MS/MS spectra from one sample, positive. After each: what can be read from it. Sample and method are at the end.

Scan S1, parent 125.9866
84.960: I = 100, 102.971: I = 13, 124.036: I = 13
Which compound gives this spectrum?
Likely calcium adduct ion: CaC3H4NO2+. (p = 0.65). tR 113 s.

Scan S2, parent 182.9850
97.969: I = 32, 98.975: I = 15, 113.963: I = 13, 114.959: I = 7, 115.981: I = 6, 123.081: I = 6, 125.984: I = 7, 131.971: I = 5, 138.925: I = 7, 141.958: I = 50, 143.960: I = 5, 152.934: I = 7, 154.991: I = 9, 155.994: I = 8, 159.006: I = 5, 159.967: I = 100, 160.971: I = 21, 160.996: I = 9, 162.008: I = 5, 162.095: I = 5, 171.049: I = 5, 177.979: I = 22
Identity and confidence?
Reads as inorganic or metal-containing ion. (p = 0.80). tR 136 s.

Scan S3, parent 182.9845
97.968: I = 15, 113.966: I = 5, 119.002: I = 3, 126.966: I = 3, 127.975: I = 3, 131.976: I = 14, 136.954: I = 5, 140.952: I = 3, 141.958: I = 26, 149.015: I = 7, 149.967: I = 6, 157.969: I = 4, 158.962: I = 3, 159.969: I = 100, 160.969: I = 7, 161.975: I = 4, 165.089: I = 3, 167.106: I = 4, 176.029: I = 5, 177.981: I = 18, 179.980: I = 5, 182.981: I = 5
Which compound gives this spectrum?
Reads as inorganic or metal-containing ion. (p = 0.80). tR 109 s.

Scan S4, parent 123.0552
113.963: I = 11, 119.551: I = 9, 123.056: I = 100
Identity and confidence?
Tentative composition C6H7N2O+. A better scan would help confirm this. tR 82 s.

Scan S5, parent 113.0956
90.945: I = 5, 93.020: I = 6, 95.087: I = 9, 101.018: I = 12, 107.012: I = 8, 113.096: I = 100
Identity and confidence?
Likely formula C7H12O ([M+H]+, ion C7H13O+). tR 100 s.

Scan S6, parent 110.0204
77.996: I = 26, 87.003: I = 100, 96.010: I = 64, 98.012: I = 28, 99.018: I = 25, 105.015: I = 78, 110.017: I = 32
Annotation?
Likely magnesium adduct ion: MgC2H4N3O+. A better scan would help confirm this. (p = 0.90). tR 112 s.

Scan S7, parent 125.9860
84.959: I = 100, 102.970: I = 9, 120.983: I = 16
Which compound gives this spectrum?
Likely calcium adduct ion: CaC3H4NO2+. (p = 0.65). tR 23 s.

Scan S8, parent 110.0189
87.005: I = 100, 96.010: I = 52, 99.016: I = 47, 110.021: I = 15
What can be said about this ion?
Likely magnesium adduct ion: MgC2H7O2Na+. A better scan would help confirm this. (p = 0.79). tR 76 s.

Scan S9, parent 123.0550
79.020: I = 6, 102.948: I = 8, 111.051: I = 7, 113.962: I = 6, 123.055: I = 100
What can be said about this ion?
Tentative composition C6H7N2O+. tR 60 s.

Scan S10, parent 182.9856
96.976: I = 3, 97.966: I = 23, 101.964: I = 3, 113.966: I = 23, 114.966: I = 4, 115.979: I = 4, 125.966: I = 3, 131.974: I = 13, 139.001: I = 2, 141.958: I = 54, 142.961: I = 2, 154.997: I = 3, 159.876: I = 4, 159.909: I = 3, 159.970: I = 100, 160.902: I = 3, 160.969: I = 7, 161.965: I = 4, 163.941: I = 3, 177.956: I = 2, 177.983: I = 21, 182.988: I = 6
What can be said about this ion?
Reads as inorganic or metal-containing ion. (p = 0.80). tR 36 s.

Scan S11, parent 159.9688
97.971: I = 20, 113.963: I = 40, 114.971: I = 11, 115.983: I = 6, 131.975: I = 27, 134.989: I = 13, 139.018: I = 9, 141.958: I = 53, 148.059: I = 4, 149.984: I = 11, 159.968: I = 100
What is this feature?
Reads as inorganic or metal-containing ion. (p = 0.80). tR 22 s.

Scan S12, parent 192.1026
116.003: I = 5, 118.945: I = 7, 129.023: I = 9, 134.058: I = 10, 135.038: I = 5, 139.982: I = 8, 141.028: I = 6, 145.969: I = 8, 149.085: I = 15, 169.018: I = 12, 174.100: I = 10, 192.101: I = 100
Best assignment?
Tentative composition C11H14NO2+. A better scan would help confirm this. tR 118 s.

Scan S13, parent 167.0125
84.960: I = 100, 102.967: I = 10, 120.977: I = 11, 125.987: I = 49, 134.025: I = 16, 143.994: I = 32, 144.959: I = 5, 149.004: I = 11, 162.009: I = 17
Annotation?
Reads as inorganic or metal-containing ion. (p = 0.80). tR 136 s.

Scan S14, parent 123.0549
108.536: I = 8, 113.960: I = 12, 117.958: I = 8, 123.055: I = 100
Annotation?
Reads as inorganic or metal-containing ion. A better scan would help confirm this. (p = 0.76). tR 99 s.

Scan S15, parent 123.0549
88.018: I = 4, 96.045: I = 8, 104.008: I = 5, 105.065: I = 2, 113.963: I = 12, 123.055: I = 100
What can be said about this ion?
Tentative composition C6H7N2O+. tR 108 s.

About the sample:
Organism: Mus musculus
Mass spectrometer: maXis
Sample metadata: blank or medium control
Project: CalTech murine model autism study
Keywords: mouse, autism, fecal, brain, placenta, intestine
